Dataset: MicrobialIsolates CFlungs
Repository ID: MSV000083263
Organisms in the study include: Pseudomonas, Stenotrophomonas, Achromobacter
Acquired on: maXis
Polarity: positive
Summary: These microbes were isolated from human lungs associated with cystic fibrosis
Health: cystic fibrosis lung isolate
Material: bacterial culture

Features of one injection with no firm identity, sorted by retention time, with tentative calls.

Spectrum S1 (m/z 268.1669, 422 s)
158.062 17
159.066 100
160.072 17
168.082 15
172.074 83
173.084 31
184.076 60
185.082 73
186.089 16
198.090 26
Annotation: Tentative formulas, best first: C18H22NO+ (80% of fragment height). The first would be C18H21NO as [M+H]+. Assuming C18H22NO+: fragments: 198.090 C13H12NO+, 184.076 C12H10NO+, 172.074 C11H10NO+, 168.082 C12H10N+.

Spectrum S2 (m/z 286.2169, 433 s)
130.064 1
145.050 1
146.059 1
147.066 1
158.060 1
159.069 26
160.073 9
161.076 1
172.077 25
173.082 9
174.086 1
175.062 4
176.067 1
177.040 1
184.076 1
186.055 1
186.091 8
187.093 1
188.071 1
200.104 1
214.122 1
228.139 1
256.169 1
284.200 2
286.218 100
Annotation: [M+H]+ of C19H27NO; a weak lead is 2-Decyl-1H-quinolin-4-one, CCCCCCCCCCc1cc(=O)c2ccccc2[nH]1 or something close to it. Likely class: Quinolines and derivatives.
Fragment ions: 286.218 precursor; 256.169 C17H22NO+; 186.091 C12H12NO+; 172.077 C11H10NO+; 158.060 C10H8NO+; 146.059 C9H8NO+; 130.064 C9H8N+
Structure candidates for C19H27NO [M+H]+, most likely first: 53% 2-Decyl-1H-quinolin-4-one, CCCCCCCCCCc1cc(=O)c2ccccc2[nH]1; 47% none of these

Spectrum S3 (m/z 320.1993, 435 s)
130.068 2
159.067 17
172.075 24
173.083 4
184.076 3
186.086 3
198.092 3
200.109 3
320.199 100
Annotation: [M+Na]+ of C20H27NO; a weak lead is CCCCCCCCC=CCc1cc(=O)c2ccccc2[nH]1 or something close to it. Likely class: Quinolines and derivatives. This ion alone may not settle the call.
Fragment ions: 320.199 precursor; 200.109 C13H14NO+; 198.092 C13H12NO+; 184.076 C12H10NO+; 172.075 C11H10NO+

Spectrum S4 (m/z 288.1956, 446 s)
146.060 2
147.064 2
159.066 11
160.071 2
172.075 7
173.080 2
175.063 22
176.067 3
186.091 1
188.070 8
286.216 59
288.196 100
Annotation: Ion formula C18H26NO2+; adduct and structure open.

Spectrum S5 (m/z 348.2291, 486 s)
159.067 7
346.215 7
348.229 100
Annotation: Ion formula C22H31NNaO+; adduct and structure open. This ion alone may not settle the call.

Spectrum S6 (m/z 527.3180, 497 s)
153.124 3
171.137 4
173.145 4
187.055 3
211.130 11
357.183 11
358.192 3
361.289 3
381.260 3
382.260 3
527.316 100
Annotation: Ion formula C26H48NaO9+; adduct and structure open. Likely class: Fatty Acyls.
Fragment ions: 527.316 precursor; 381.260 C20H38NaO5+; 211.130 C10H20NaO3+; 171.137 C10H19O2+; 153.124 C8H18NaO+

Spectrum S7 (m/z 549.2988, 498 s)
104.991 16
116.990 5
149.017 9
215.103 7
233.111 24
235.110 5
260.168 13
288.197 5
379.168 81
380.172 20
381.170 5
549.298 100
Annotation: Tentative formulas, best first: C29H45N2O6S+ (95% of fragment height).

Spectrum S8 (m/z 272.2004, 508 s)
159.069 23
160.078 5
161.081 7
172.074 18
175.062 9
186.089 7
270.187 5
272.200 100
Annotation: Likely calcium adduct ion: CaC14H32O2+.

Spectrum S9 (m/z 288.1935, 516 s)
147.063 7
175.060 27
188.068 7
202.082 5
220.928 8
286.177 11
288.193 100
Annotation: Ion formula C18H26NO2+; adduct and structure open. A better scan would help confirm this.

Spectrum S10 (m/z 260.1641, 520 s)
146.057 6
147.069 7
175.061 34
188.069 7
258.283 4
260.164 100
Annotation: [M+H]+ of C16H21NO2; best candidate, uncertain: 2-heptyl-3-hydroxy-4(1H)-Quinolone, CCCCCCCc1nc2ccccc2c(O)c1O. Likely class: Quinolines and derivatives.
Fragment ions: 260.164 precursor; 188.069 C11H10NO2+
Structure candidates for C16H21NO2 [M+H]+, most likely first: 63% 2-heptyl-3-hydroxy-4(1H)-Quinolone, CCCCCCCc1nc2ccccc2c(O)c1O; 5% 2-heptan-2-yl-3-hydroxy-1H-quinolin-4-one, CCCCCC(C)c1[nH]c2ccccc2c(=O)c1O; 32% none of these

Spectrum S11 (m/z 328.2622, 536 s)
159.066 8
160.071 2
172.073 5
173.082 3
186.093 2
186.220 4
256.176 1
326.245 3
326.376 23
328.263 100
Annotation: Ion formula C22H34NO+; adduct and structure open.

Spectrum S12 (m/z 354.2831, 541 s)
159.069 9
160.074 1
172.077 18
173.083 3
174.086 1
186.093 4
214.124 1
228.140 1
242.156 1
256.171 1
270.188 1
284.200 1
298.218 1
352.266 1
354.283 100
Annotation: Tentative formulas, best first: C21H40NOS+ (92% of fragment height).

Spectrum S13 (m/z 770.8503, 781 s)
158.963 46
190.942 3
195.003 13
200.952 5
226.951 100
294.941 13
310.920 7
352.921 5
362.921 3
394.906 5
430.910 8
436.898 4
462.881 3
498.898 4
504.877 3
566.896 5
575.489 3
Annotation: Likely salt cluster ion: C11H7O18F6Na10+.
